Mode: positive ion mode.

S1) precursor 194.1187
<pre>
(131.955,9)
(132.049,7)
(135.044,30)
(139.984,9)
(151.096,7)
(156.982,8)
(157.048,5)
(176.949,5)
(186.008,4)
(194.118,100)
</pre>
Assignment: Tentative composition C11H16NO2+. This scan alone may not settle the call. Elutes at 8.4 min.

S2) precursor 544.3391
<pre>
(104.107,31) "C5H14NO+"
(146.981,7) "C2H5NaO4P+"
(184.074,43)
(339.289,13)
(485.263,49) "C23H43NaO7P+ loss of C3H9N"
(486.266,6)
(498.492,7)
(541.321,5)
(542.320,6)
(544.338,100) "C26H52NNaO7P+ (precursor)"
</pre>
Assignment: A weak lead: LPC 18:1, C26H52NO7P, [M+Na]+. Estimated probability 0.58. Elutes at 7.7 min.

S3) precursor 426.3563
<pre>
(85.029,35) "C4H5O2+"
(153.097,3)
(163.148,3) "C12H19+"
(218.028,4)
(226.191,3)
(255.971,3)
(297.212,4)
(299.267,4)
(347.158,3)
(426.359,100) "C25H48NO4+ (precursor)"
</pre>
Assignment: Tentative composition C25H48NO4+. Estimated probability 0.63. Elutes at 8.3 min.

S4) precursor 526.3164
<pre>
(106.050,10) "C3H8NO3+"
(173.021,10) "C3H10O6P+"
(184.075,36)
(341.306,100) "C21H41O3+"
(342.309,15)
(421.270,19) "C21H42O6P+"
(508.310,9)
(509.310,9)
(524.370,10)
(526.314,21) "C24H49NO9P+ (precursor)"
</pre>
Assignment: A weak lead: LPS 18:0, C24H48NO9P, [M+H]+. Estimated probability 0.63. Elutes at 8.3 min.

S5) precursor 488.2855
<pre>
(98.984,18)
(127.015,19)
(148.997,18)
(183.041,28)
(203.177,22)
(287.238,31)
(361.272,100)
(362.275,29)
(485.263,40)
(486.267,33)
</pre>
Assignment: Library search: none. Formula: undetermined. Elutes at 8.3 min.

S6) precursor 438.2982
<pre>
(116.072,5) "C5H10NO2+"
(138.137,5)
(155.008,7)
(266.285,54) "C18H36N+"
(267.292,8)
(284.291,5)
(317.227,6)
(364.257,10) "C18H39NO4P+ loss of C3H6O2"
(420.274,5)
(438.295,100) "C21H45NO6P+ (precursor)"
</pre>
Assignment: Tentative composition C21H45NO6P+. Estimated probability 0.90. Elutes at 7.7 min.

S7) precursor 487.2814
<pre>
(95.085,7) "C7H11+"
(107.084,10) "C8H11+"
(183.039,11)
(201.050,12) "C5H14O6P+"
(215.186,8)
(287.240,17)
(361.273,100) "C23H37O3+"
(362.277,17)
(485.266,18)
(485.330,10)
</pre>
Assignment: Likely formula C25H43O7P ([M+H]+, ion C25H44O7P+). This scan alone may not settle the call. Estimated probability 0.73. Elutes at 8.2 min.

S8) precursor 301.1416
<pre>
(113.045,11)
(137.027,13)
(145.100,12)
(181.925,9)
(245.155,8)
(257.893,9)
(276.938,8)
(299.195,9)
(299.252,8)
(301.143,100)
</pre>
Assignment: Tentative composition C16H22NaO4+. This scan alone may not settle the call. Elutes at 8.1 min.

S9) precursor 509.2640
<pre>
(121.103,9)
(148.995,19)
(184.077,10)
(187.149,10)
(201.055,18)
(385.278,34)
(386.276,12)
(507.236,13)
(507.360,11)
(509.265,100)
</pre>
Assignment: Tentative composition C25H43NaO7P+. This ion alone may not settle the call. Elutes at 8.2 min.

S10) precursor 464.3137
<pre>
(142.021,2)
(155.012,3)
(292.298,21) "C20H38N+"
(293.295,3)
(310.307,6) "C20H40NO+"
(390.273,3) "C20H41NO4P+ loss of C3H6O2"
(446.303,6) "C23H45NO5P+ loss of H2O"
(447.305,2)
(462.366,2)
(464.315,100) "C23H47NO6P+ (precursor)"
</pre>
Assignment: A weak lead: LPE O-18:2, C23H46NO6P, [M+H]+. Estimated probability 0.58. Elutes at 7.9 min.

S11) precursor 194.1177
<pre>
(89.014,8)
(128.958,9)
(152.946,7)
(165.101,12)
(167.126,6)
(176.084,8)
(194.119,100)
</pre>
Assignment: The ion is C11H16NO2+. This scan alone may not settle the call. Elutes at 7.8 min.

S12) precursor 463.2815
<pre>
(81.069,2)
(95.087,3)
(98.985,2)
(127.017,3)
(183.040,10) "C5H12O5P+"
(201.052,4) "C5H14O6P+"
(337.274,100) "C21H37O3+"
(338.277,18)
(339.279,4)
(445.271,2)
</pre>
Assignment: [M+H]+ of C23H43O7P; a weak lead is CCCCCC=CCC=CCCCCCCCC(=O)OCC(O)COP(=O)(O)OCC or something close to it. Estimated probability 0.52. Elutes at 8.3 min.
Ranked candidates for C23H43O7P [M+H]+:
- CCCCCC=CCC=CCCCCCCCC(=O)OCC(O)COP(=O)(O)OCC, p=0.41
- CCCCCC=CCC=CCCCCCCCC(=O)OC(CO)COP(=O)(O)OCC (in silico), p=0.05
- not listed, p=0.54

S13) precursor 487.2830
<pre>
(148.996,10)
(183.042,13)
(201.053,15)
(203.180,8) "C15H23+"
(245.226,5) "C18H29+"
(287.237,13) "C20H31O+"
(361.275,100) "C23H37O3+"
(362.277,25)
(363.276,6)
(485.264,40)
</pre>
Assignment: Likely formula C25H43O7P ([M+H]+, ion C25H44O7P+). Estimated probability 0.77. Elutes at 8.2 min.

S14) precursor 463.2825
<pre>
(98.984,3)
(109.100,2)
(183.043,12)
(201.053,6)
(263.236,2)
(337.274,100) "C21H37O3+"
(338.282,25)
(339.287,3)
(445.265,2)
</pre>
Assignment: [M+H]+ of C23H43O7P; a weak lead is CCCCCC=CCC=CCCCCCCCC(=O)OCC(O)COP(=O)(O)OCC or something close to it. Estimated probability 0.52. Elutes at 8.3 min.
Ranked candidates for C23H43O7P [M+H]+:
- CCCCCC=CCC=CCCCCCCCC(=O)OCC(O)COP(=O)(O)OCC, p=0.41
- CCCCCC=CCC=CCCCCCCCC(=O)OC(CO)COP(=O)(O)OCC (in silico), p=0.05
- not listed, p=0.54

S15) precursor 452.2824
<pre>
(81.071,18) "C6H9+"
(95.087,22) "C7H11+"
(121.102,18) "C9H13+"
(135.116,32) "C10H15+"
(138.022,17) "C3H8NO3S+"
(161.132,20) "C12H17+"
(162.024,40)
(176.020,14)
(180.032,100) "C5H10NO4S+"
(243.070,21) "C11H15O4S+"
</pre>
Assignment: Tentative composition C25H42NO4S+. Estimated probability 0.58. Elutes at 8.1 min.
Ranked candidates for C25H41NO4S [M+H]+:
- CC(=O)NC(CS(=O)CC=C(C)CCC=C(C)CCC=C(C)CCC=C(C)C)C(=O)O, p=0.19
- not listed, p=0.81

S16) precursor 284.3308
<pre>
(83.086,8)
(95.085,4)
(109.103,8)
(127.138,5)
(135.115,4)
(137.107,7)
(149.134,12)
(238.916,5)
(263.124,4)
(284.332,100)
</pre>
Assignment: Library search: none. Formula: undetermined. By mass alone: 83.086 C6H11+. Elutes at 8.4 min.

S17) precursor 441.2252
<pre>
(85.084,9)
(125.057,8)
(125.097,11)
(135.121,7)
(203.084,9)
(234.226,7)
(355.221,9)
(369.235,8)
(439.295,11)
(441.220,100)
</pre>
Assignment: Tentative composition C24H34NaO6+. This scan alone may not settle the call. Elutes at 8.0 min.

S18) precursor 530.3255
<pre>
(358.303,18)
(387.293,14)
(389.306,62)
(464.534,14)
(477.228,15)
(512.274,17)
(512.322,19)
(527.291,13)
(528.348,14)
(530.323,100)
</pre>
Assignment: The ion is C27H49NO7P+. This scan alone may not settle the call. Elutes at 7.8 min.

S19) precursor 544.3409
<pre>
(86.095,7) "C5H12N+"
(93.070,6) "C7H9+"
(104.106,13) "C5H14NO+"
(148.007,7)
(184.074,41)
(386.314,5)
(485.263,26) "C25H42O7P+ loss of C3H9N"
(534.780,6)
(542.328,5)
(544.338,100) "C28H51NO7P+ (precursor)"
</pre>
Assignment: A weak lead: LPC 20:4, C28H50NO7P, [M+H]+. Estimated probability 0.56. Elutes at 7.8 min.

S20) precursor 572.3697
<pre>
(125.002,7)
(169.101,6) "C13H13+"
(173.136,7)
(184.074,100)
(185.073,8)
(290.167,6)
(333.166,6)
(570.278,8)
(570.347,17)
(572.371,41) "C30H55NO7P+ (precursor)"
</pre>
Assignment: Likely formula C30H54NO7P ([M+H]+, ion C30H55NO7P+). Estimated probability 0.80. Elutes at 7.8 min.

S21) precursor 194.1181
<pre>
(117.094,10)
(120.080,12) "C8H10N+ loss of C3H6O2"
(135.043,37) "C8H7O2+ loss of C3H9N"
(137.049,10)
(138.127,6) "C9H16N+ loss of C2O2"
(150.008,7)
(152.938,11)
(177.002,9)
(189.954,7)
(194.118,100) "C11H16NO2+ (precursor)"
</pre>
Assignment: Likely formula C11H15NO2 ([M+H]+, ion C11H16NO2+). Estimated probability 0.80. Elutes at 7.8 min.
Ranked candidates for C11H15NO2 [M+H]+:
- 1,3-Benzodioxolylbutanamine, CCC(N)Cc1ccc2c(c1)OCO2, p=0.13
- not listed, p=0.87

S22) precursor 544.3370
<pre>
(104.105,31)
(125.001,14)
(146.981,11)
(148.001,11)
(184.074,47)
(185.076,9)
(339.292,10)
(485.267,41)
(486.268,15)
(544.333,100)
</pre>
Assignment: Tentative composition C26H52NNaO7P+. Elutes at 7.8 min.

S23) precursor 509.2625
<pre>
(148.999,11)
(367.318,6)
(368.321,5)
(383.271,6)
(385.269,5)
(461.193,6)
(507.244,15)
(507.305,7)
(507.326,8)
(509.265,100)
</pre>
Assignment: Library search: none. Formula: undetermined. Elutes at 8.4 min.

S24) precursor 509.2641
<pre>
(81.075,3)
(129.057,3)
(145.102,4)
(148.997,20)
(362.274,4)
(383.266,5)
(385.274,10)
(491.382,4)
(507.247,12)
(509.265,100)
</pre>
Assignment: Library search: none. Formula: undetermined. By mass alone: 145.102 C11H13+. Elutes at 8.2 min.

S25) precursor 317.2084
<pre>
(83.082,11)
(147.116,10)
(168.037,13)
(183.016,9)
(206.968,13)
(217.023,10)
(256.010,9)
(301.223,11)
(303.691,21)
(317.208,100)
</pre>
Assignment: Tentative composition C20H29O3+. This scan alone may not settle the call. Elutes at 7.8 min.

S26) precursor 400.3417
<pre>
(85.028,45) "C4H5O2+"
(139.075,6) "C8H11O2+"
(151.028,5)
(175.152,5)
(217.197,7) "C16H25+"
(317.262,8)
(339.219,5)
(341.263,7)
(380.306,5)
(400.343,100) "C23H46NO4+ (precursor)"
</pre>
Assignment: Tentative composition C23H46NO4+. Likely class: Fatty Acyls. Estimated probability 0.58. Elutes at 8.0 min.

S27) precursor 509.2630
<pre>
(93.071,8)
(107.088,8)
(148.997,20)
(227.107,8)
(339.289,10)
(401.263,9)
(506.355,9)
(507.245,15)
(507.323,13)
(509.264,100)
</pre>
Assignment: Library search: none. Formula: undetermined. By mass alone: 93.071 C7H9+. Elutes at 8.4 min.

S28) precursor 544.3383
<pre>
(81.069,5)
(104.106,14) "C5H14NO+"
(146.982,8) "C2H5NaO4P+"
(184.073,29)
(185.077,6)
(485.266,18) "C23H43NaO7P+ loss of C3H9N"
(486.276,17)
(487.273,4)
(541.323,10)
(544.336,100) "C26H52NNaO7P+ (precursor)"
</pre>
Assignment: Tentative composition C26H52NNaO7P+. Estimated probability 0.63. Elutes at 7.8 min.

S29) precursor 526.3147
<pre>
(106.050,35) "C3H8NO3+"
(155.011,11) "C3H8O5P+"
(184.073,27) "C5H15NO4P+"
(341.305,100) "C21H41O3+"
(342.308,19)
(354.306,11)
(421.274,19) "C21H42O6P+"
(508.301,29) "C24H47NO8P+ loss of H2O"
(524.374,13)
(526.315,41) "C24H49NO9P+ (precursor)"
</pre>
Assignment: Likely the lipid LPS 18:0 (C24H48NO9P, [M+H]+). Estimated probability 0.75. Elutes at 8.3 min.

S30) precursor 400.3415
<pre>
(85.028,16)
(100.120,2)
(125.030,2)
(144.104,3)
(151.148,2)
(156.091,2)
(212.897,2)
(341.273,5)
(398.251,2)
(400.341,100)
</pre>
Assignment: The ion is C23H46NO4+. Elutes at 8.0 min.

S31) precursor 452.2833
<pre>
(81.072,17)
(109.100,17) "C8H13+"
(121.105,20)
(133.102,20) "C10H13+"
(138.020,37) "C6H4NO3+"
(162.022,97) "C5H8NO3S+"
(177.169,17)
(180.033,100) "C5H10NO4S+"
(308.116,23)
(450.352,46)
</pre>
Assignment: Tentative composition C25H42NO4S+. Estimated probability 0.58. Elutes at 8.1 min.
Ranked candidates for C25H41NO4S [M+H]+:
- CC(=O)NC(CS(=O)CC=C(C)CCC=C(C)CCC=C(C)CCC=C(C)C)C(=O)O, p=0.20
- not listed, p=0.80

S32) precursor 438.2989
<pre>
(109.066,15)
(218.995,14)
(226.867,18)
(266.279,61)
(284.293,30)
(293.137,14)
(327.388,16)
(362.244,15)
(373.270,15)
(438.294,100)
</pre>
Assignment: The ion is C21H45NO6P+. This scan alone may not settle the call. Elutes at 7.7 min.

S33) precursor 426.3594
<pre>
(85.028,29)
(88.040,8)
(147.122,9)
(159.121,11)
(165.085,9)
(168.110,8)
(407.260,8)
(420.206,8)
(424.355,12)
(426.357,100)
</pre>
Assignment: Tentative composition C25H48NO4+. This scan alone may not settle the call. Elutes at 8.3 min.

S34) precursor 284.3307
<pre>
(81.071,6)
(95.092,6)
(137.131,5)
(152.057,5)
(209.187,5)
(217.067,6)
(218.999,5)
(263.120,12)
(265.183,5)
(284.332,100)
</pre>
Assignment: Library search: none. Formula: undetermined. By mass alone: 81.071 C6H9+. Elutes at 8.4 min.

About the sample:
Organism: Mus musculus
MS platform: maXis
Preparation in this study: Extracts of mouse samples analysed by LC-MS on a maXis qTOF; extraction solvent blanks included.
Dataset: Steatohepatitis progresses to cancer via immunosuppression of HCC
